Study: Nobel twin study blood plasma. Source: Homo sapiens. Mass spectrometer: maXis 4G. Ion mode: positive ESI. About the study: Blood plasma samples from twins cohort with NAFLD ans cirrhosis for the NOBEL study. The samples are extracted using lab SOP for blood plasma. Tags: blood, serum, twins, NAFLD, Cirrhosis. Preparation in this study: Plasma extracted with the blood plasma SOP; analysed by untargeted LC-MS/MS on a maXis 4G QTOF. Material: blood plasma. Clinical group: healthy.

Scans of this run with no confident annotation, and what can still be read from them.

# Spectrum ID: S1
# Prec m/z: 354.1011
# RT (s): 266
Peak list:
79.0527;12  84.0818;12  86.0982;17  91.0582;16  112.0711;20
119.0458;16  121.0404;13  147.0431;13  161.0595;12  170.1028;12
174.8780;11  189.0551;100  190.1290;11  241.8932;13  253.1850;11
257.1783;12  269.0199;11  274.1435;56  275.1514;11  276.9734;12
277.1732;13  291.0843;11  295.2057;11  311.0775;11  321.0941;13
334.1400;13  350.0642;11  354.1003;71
Likely formula C16H19NO6S ([M+H]+, ion C16H20NO6S+).

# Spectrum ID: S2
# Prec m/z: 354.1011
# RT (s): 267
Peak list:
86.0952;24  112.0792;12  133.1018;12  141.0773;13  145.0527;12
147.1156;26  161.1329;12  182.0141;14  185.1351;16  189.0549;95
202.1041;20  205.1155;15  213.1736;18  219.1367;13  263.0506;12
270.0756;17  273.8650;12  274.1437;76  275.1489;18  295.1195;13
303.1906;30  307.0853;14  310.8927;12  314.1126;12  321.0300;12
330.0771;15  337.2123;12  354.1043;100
Losses from the precursor: SO3 to 274.1437. Small ions: 161.1329 C12H17+, 141.0773 C5H9N4O+, 133.1018 C10H13+.

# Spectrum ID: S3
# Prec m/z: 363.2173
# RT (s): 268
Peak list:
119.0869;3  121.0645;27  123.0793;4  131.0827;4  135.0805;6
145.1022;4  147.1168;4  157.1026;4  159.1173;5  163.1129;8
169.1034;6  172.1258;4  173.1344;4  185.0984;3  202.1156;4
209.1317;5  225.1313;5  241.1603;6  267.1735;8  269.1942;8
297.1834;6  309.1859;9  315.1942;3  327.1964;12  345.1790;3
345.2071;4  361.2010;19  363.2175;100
Tentatively Hydrocortisone, CC12CCC(=O)C=C1CCC1C2C(O)CC2(C)C1CCC2(O)C(=O)CO or a related isomer (C21H30O5, [M+H]+).

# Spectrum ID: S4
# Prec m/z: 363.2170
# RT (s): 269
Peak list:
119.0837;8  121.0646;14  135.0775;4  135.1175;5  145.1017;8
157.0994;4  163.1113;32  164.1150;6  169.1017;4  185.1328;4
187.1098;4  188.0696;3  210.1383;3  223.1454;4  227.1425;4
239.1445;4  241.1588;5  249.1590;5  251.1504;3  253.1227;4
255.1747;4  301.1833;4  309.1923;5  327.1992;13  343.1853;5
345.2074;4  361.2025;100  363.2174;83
Best ion formula, uncertain: C21H31O5+.

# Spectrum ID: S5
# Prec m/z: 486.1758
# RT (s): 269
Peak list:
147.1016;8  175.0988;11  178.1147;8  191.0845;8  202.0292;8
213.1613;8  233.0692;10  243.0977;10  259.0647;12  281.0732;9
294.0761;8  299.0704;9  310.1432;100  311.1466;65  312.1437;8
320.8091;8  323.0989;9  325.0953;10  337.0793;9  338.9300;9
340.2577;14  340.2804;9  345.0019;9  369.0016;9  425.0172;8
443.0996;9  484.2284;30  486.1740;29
Losses from the precursor: C6H8O6 to 310.1432. Small ions: 147.1016 C7H15O3+.

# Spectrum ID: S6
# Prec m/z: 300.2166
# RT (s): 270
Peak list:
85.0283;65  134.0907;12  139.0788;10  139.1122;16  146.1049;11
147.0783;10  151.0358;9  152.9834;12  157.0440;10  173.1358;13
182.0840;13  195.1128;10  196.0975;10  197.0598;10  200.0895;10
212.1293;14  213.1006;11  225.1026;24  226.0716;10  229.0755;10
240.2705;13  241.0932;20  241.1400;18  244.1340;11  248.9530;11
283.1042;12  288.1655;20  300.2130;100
Small ions: 139.1122 C9H15O+, 85.0283 C4H5O2+.

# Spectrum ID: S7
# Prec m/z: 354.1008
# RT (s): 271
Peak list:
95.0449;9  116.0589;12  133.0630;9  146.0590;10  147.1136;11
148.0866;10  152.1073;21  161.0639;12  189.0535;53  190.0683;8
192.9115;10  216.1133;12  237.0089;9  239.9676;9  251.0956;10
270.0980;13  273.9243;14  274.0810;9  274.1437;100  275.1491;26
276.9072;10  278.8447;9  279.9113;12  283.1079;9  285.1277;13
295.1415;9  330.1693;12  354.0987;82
Losses from the precursor: SO3 to 274.1437. Small ions: 152.1073 C9H14NO+, 148.0866 C8H10N3+.

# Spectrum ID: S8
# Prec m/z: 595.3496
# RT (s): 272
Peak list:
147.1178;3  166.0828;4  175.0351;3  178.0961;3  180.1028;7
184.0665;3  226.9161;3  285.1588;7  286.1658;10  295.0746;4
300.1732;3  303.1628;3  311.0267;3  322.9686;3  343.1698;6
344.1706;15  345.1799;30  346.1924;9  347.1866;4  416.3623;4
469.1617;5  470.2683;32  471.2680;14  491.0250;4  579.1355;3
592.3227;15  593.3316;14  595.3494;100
Best ion formula, uncertain: C33H47N4O6+. Likely class: Tetrapyrroles and derivatives. Confidence 0.61.
Peaks: 147.1178 C11H15+; 166.0828 C4H12N3O4+; 175.0351 C5H7N2O5+; 180.1028 C10H14NO2+; 285.1588 C17H21N2O2+; 286.1658 C14H24NO5+; 343.1698 C24H23O2+; 344.1706 C14H24N4O6+•; 345.1799 C19H25N2O4+; 346.1924 C22H24N3O+; 470.2683 C31H36NO3+; 595.3494 C33H47N4O6+ (precursor)

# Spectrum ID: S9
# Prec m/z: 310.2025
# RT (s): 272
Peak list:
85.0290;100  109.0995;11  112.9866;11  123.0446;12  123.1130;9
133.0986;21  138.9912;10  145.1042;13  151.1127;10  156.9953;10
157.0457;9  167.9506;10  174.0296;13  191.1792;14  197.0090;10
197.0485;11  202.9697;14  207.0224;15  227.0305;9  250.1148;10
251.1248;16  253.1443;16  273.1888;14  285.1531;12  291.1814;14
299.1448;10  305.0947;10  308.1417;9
Small ions: 123.0446 C7H7O2+, 85.0290 C4H5O2+. Ranked ion formulas (unconfirmed): C17H28NO4+ (31% of fragment height).

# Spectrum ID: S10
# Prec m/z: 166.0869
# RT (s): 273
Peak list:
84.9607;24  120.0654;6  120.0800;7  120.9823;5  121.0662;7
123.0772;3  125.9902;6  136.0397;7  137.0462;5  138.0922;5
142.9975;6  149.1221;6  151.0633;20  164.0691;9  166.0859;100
Likely formula C9H11NO2 ([M+H]+, ion C9H12NO2+).

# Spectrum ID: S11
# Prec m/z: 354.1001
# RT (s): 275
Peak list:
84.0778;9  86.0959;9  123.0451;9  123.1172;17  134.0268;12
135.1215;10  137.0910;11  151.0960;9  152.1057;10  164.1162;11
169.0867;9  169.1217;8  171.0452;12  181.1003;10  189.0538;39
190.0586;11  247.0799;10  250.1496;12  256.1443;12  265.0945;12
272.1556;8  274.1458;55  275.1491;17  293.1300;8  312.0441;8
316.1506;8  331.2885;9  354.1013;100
Best ion formula, uncertain: C16H20NO6S+. This scan alone may not settle the call.

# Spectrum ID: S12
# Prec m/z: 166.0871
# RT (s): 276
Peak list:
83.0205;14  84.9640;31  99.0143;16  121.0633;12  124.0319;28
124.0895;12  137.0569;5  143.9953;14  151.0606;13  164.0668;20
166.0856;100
Composition C9H12NO2+; not identified further. This scan alone may not settle the call.

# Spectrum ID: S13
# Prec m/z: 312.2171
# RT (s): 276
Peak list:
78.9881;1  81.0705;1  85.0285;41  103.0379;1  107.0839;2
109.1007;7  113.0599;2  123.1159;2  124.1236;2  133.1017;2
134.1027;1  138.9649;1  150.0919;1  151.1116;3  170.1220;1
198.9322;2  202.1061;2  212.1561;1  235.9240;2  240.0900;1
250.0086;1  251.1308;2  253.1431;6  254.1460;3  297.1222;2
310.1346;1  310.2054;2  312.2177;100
Composition C17H30NO4+; not identified further. This scan alone may not settle the call. Confidence 0.93.
Peaks: 85.0285 C4H5O2+; 109.1007 C8H13+; 113.0599 C6H9O2+; 133.1017 C10H13+; 151.1116 C10H15O+; 253.1431 C14H21O4+ (C3H9N lost); 312.2177 C17H30NO4+ (precursor)

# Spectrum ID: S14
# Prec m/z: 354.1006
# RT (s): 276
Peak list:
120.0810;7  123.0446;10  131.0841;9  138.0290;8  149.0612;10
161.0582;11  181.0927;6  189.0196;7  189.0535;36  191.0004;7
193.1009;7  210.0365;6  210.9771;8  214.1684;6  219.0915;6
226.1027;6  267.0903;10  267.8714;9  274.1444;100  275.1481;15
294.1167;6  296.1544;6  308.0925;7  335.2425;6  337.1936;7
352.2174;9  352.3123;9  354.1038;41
Best ion formula, uncertain: C16H20NO6S+. Confidence 0.58.
Peaks: 120.0810 C8H10N+; 123.0446 C7H7O2+; 191.0004 C6H7O5S+; 193.1009 C15H13+; 210.0365 C13H8NS+; 274.1444 C16H20NO3+ (SO3 lost); 354.1038 C16H20NO6S+ (precursor)

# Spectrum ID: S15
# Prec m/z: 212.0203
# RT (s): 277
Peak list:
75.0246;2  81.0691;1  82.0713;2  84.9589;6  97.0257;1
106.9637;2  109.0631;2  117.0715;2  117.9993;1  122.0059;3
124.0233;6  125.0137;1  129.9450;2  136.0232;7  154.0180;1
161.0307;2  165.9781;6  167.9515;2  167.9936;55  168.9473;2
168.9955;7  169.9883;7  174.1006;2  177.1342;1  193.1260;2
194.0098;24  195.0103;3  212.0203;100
[M+H]+ of C9H9NOS2; best candidate, uncertain: 2-(1,3-benzothiazol-2-ylsulfanyl)ethanol, OCCSc1nc2ccccc2s1. Likely class: Benzothiazoles. This scan alone may not settle the call. Confidence 0.68.
Candidates for C9H9NOS2 [M+H]+, with the chance of each: 2-(1,3-benzothiazol-2-ylsulfanyl)ethanol, OCCSc1nc2ccccc2s1 0.68; 1-(1,3-benzothiazol-2-ylsulfanyl)ethanol, CC(O)Sc1nc2ccccc2s1 0.03; 2-(2,1-benzothiazol-3-ylsulfanyl)ethanol, OCCSc1snc2ccccc12 0.03; none of these 0.26
Peaks: 122.0059 C6H4NS+ (C3H6OS lost); 165.9781 C7H4NS2+ (C2H6O lost); 167.9936 C7H6NS2+ (C2H4O lost); 194.0098 C9H8NS2+ (H2O lost); 212.0203 C9H10NOS2+ (precursor)
